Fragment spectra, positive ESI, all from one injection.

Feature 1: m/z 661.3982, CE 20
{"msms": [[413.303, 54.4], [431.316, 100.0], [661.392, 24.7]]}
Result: Ion C33H58NO12+, likely [M+NH4]+ of C33H54O12; structure open. Class: Steroids and steroid derivatives. The selected precursor is its M+1 isotope peak. It comes off at 6.7 min.

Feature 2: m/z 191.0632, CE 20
{"msms": [[70.029, 100.0, "C3H4NO+"], [74.024, 98.2, "C2H4NO2+"], [76.040, 94.7, "C2H6NO2+"]]}
Result: Tentatively H-ASP(GLY-OH)-OH, NC(CC(=O)NCC(=O)O)C(=O)O (C6H10N2O5, [M+H]+). Class: Carboxylic acids and derivatives. It comes off at 10.9 min.
Structure candidates for C6H10N2O5 [M+H]+, most likely first: H-ASP(GLY-OH)-OH, NC(CC(=O)NCC(=O)O)C(=O)O 0.57; NC(CC(=O)O)C(=O)NCC(=O)O 0.08; not listed 0.35

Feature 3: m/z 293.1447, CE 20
{"msms": [[84.044, 7.0, "C4H6NO+"], [86.096, 33.6, "C5H12N+"], [88.040, 14.1, "C3H6NO2+"], [127.038, 7.2, "C6H7O3+"], [130.050, 25.0, "C5H8NO3+"], [132.101, 17.5], [147.075, 35.6, "C5H11N2O3+"], [161.068, 8.9, "C4H9N4O3+"], [212.127, 10.4], [230.137, 38.6], [231.142, 8.0], [258.133, 29.3], [276.144, 100.0], [277.148, 15.5]]}
Result: Composition C10H21N4O6+; not identified further. This scan alone may not settle the call. It comes off at 10.2 min.
Structure candidates for C5H10N2O3 [2M+H]+, most likely first: Glutamine, NC(=O)CCC(N)C(=O)O 0.30; not listed 0.70

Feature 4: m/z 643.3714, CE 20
{"msms": [[414.301, 100.0, "C26H40NO3+"], [415.304, 55.1], [432.311, 76.8, "C26H42NO4+"], [450.322, 32.0, "C26H44NO5+"], [626.356, 50.3, "C32H52NO11+ (loss of NH3)"], [627.903, 50.0], [628.401, 67.5], [643.381, 31.1, "C32H55N2O11+ precursor"]]}
Result: Ion C32H55N2O11+, likely [M+NH4]+ of C32H51NO11; structure open. Class: Steroids and steroid derivatives. It comes off at 6.8 min.
Structure candidates for C32H51NO11 [M+NH4]+, most likely first: Glycochenodeoxycholic acid 3-glucuronide, CC(CCC(=O)NCC(=O)O)C1CCC2C3C(O)CC4CC(OC5OC(C(=O)O)C(O)C(O)C5O)CCC4(C)C3CCC12C 0.50; CC(CCC(=O)NCC(=O)O)C1CCC2C3CCC4CC(OC5OC(C(=O)O)C(O)C(O)C5O)CCC4(C)C3CC(O)C12C (in silico) 0.03; not listed 0.47

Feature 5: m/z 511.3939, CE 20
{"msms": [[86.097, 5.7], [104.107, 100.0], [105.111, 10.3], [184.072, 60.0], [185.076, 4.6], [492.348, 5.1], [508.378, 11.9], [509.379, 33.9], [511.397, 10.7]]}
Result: Tentatively the lipid LPC O-18:0 (C26H56NO6P, [M+H]+). The selected precursor is its M+1 isotope peak. The spectrum may be mixed. It comes off at 6.7 min.

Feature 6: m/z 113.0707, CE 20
{"msms": [[70.065, 100.0, "C4H8N+ (loss of HNCO)"], [95.061, 58.1, "C5H7N2+ (loss of H2O)"]]}
Result: Composition C5H9N2O+; not identified further. Possibly formed in the source. It comes off at 10.5 min.

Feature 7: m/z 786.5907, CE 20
{"msms": [[116.070, 17.9, "C5H10NO2+"], [184.072, 100.0, "C5H15NO4P+"], [783.570, 13.0], [784.586, 62.8], [786.600, 80.5, "C44H85NO8P+ precursor"]]}
Result: Best ion formula, uncertain: C44H85NO8P+. This scan alone may not settle the call. It comes off at 9.0 min.

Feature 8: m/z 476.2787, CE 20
{"msms": [[98.985, 74.2, "H4O4P+"], [287.237, 100.0, "C20H31O+"], [361.272, 46.8], [363.289, 52.2], [441.238, 58.3, "C23H38O6P+ (loss of H2O + NH3)"]]}
Result: Best ion formula, uncertain: C23H43NO7P+. It comes off at 8.7 min.

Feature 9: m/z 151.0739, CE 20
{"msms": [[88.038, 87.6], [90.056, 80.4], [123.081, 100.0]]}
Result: Composition C9H11O2+; not identified further. Possibly formed in the source. Some main peaks are unassigned, so the spectrum may be mixed. It comes off at 9.9 min.

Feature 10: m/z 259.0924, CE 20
{"msms": [[84.045, 100.0, "C4H6NO+"], [130.049, 43.2, "C5H8NO3+"], [148.059, 38.1, "C5H10NO4+"]]}
Result: Composition C10H15N2O6+; not identified further. Class: Carboxylic acids and derivatives. It comes off at 10.5 min.
Structure candidates, most likely first: .gamma.-Glutamyl-L-glutamic Acid, NC(CCC(=O)NC(CCC(=O)O)C(=O)O)C(=O)O as [M+H-H2O]+ 0.16; PyroGlu-Glu, O=C(O)CCC(NC(=O)C1CCC(=O)N1)C(=O)O as [M+H]+ 0.10; not listed 0.74

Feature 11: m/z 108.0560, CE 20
{"msms": [[81.045, 100.0, "C4H5N2+ (loss of HCN)"], [82.053, 90.6], [83.061, 75.2]]}
Result: Composition C5H6N3+; not identified further. It comes off at 11.7 min.

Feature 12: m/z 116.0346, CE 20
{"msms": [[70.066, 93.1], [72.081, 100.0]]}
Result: Composition C4H6NO3+; not identified further. This ion alone may not settle the call. Some main peaks are unassigned, so the spectrum may be mixed. It comes off at 10.8 min.

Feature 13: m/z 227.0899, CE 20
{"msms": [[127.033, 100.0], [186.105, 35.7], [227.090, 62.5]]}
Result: Composition C9H16NaO5+; not identified further. This ion alone may not settle the call. Some main peaks are unassigned, so the spectrum may be mixed. It comes off at 9.8 min.

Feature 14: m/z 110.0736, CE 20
{"msms": [[81.045, 38.3, "C4H5N2+ (loss of CH3N)"], [82.053, 100.0], [83.060, 70.7, "C4H7N2+ (loss of HCN)"], [93.045, 37.6, "C5H5N2+ (loss of NH3)"], [110.071, 64.2, "C5H8N3+ precursor"]]}
Result: Ion C5H8N3+, likely [M+H]+ of C5H7N3; structure open. It comes off at 12.5 min.

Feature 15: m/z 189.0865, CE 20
{"msms": [[84.081, 99.5, "C5H10N+"], [127.086, 100.0, "C6H11N2O+ (loss of CH2O3)"]]}
Result: Best ion formula, uncertain: C7H13N2O4+. This ion alone may not settle the call. It comes off at 10.0 min.

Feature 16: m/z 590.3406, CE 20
{"msms": [[86.097, 18.3, "C5H12N+"], [116.070, 33.1, "C5H10NO2+"], [132.102, 100.0, "C6H14NO2+"], [150.057, 12.7]]}
Result: Best ion formula, uncertain: C27H54NNaO9P+. This ion alone may not settle the call. It comes off at 9.2 min.

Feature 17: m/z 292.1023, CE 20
{"msms": [[84.045, 26.7, "C4H6NO+"], [85.029, 1.2], [86.097, 2.3], [88.039, 1.2], [102.055, 22.8, "C4H8NO2+"], [128.107, 1.0], [130.049, 29.9, "C5H8NO3+"], [132.101, 1.5], [148.059, 100.0, "C5H10NO4+"], [161.066, 1.4], [212.128, 1.0], [230.139, 5.0], [258.135, 3.1], [276.144, 9.0]]}
Result: Best ion formula, uncertain: C11H18NO8+. This ion alone may not settle the call. It comes off at 10.6 min.

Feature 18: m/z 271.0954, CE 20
{"msms": [[122.023, 51.2, "C6H4NO2+"], [139.049, 100.0, "C6H7N2O2+"]]}
Result: Ion C11H15N2O6+, likely [M+H]+ of C11H14N2O6; structure open. It comes off at 6.9 min.

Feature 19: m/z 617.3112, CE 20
{"msms": [[187.070, 16.7, "C7H11N2O4+"], [337.275, 15.6, "C21H37O3+"], [417.241, 24.1], [433.231, 20.3, "C23H33N2O6+"], [441.274, 13.6, "C26H37N2O4+"], [617.307, 100.0, "C32H45N2O10+ precursor"]]}
Result: Tentatively COc1ccc(CCN(CCCC(C#N)(c2ccc(OC)c(OC)c2)C(C)C)C2OC(C(=O)O)C(O)C(O)C2O)cc1OC (C32H44N2O10, [M+H]+). This scan alone may not settle the call. It comes off at 8.0 min.
Structure candidates for C32H44N2O10 [M+H]+, most likely first: COc1ccc(CCN(CCCC(C#N)(c2ccc(OC)c(OC)c2)C(C)C)C2OC(C(=O)O)C(O)C(O)C2O)cc1OC 0.50; not listed 0.50

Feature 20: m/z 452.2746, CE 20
{"msms": [[155.008, 46.2], [173.020, 21.6, "C3H10O6P+"], [263.237, 31.0, "C18H31O+"], [337.274, 100.0], [339.291, 44.9], [417.240, 44.3, "C21H38O6P+ (loss of H2O + NH3)"], [419.256, 46.2]]}
Result: Best ion formula, uncertain: C21H43NO7P+. It comes off at 9.7 min.

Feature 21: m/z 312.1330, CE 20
{"msms": [[91.054, 22.0, "C7H7+"], [180.088, 100.0, "C7H10N5O+"]]}
Result: [M+H]+ of C12H17N5O5; a weak lead is N2,N2-Dimethylguanosine, CN(C)c1nc2c(ncn2C2OC(CO)C(O)C2O)c(=O)[nH]1 or something close to it. Class: Purine nucleosides. It comes off at 6.7 min.
Structure candidates for C12H17N5O5 [M+H]+, most likely first: N2,N2-Dimethylguanosine, CN(C)c1nc2c(ncn2C2OC(CO)C(O)C2O)c(=O)[nH]1 0.27; CCNc1nc2c(=O)[nH]cnc2n1C1OC(CO)C(O)C1O 0.04; not listed 0.69

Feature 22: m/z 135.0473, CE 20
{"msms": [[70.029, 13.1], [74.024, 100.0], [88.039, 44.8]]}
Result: [M+H]+ of C4H7NO4, probably Aspartic acid, NC(CC(=O)O)C(=O)O. Class: Carboxylic acids and derivatives. The selected precursor is its M+1 isotope peak. It comes off at 10.9 min.

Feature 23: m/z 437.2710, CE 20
{"msms": [[98.984, 41.8, "H4O4P+"], [155.009, 100.0, "C3H8O5P+"], [173.020, 26.1, "C3H10O6P+"], [263.234, 38.4, "C18H31O+"], [337.274, 79.1, "C21H37O3+ (loss of H5O4P)"], [338.277, 34.6], [339.290, 84.3, "C21H39O3+ (loss of H3PO4)"], [417.240, 34.8], [419.254, 29.0, "C21H40O6P+ (loss of H2O)"]]}
Result: Ion C21H42O7P+, likely [M+H]+ of C21H41O7P; structure open. Class: Glycerophospholipids. It comes off at 6.7 min.

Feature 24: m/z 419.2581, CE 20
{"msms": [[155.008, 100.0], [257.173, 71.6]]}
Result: Best ion formula, uncertain: C21H40O6P+. Possibly formed in the source. Some main peaks are unassigned, so the spectrum may be mixed. It comes off at 7.0 min.

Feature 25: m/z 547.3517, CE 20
{"msms": [[104.108, 100.0, "C5H14NO+"], [105.112, 8.2], [184.072, 91.7], [185.075, 9.5], [487.283, 7.8, "C23H45NaO7P+ (loss of C2H8N2)"], [544.341, 22.5], [545.343, 48.3], [547.359, 34.6]]}
Result: Best ion formula, uncertain: C25H53N2NaO7P+. This ion alone may not settle the call. It comes off at 6.8 min.

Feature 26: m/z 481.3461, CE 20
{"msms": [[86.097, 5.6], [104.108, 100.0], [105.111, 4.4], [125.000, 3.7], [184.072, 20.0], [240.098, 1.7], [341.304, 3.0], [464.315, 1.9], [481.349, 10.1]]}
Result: Best ion formula, uncertain: C24H51NO6P+. The selected precursor is its M+1 isotope peak. It comes off at 6.8 min.

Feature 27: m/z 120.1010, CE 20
{"msms": [[74.060, 100.0, "C3H8NO+ (loss of C2H6O)"], [102.056, 12.8]]}
Result: Best ion formula, uncertain: C5H14NO2+. Possibly formed in the source. The spectrum may be mixed. It comes off at 10.2 min.

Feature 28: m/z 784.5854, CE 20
{"msms": [[184.072, 100.0, "C5H15NO4P+"], [212.093, 7.4, "C10H14NO4+"], [782.569, 56.6], [784.583, 77.0, "C44H83NO8P+ precursor"]]}
Result: Ion C44H83NO8P+, likely [M+H]+ of C44H82NO8P; structure open. It comes off at 8.9 min.

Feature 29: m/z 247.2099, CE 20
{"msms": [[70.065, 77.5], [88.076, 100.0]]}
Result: Best ion formula, uncertain: C13H28NO3+. The selected precursor is its M+1 isotope peak. It comes off at 11.9 min.

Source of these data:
Sample origin: Homo sapiens
Mass spectrometer: Bruker Impact II QqTOF
Material: serum
Method: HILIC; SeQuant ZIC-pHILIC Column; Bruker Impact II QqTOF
Clinical group: compensated NAFLD-related cirrhosis
Run details: chromatography: HILIC; SeQuant ZIC-pHILIC Column
Project: Cirrhosis-related metabolomics study
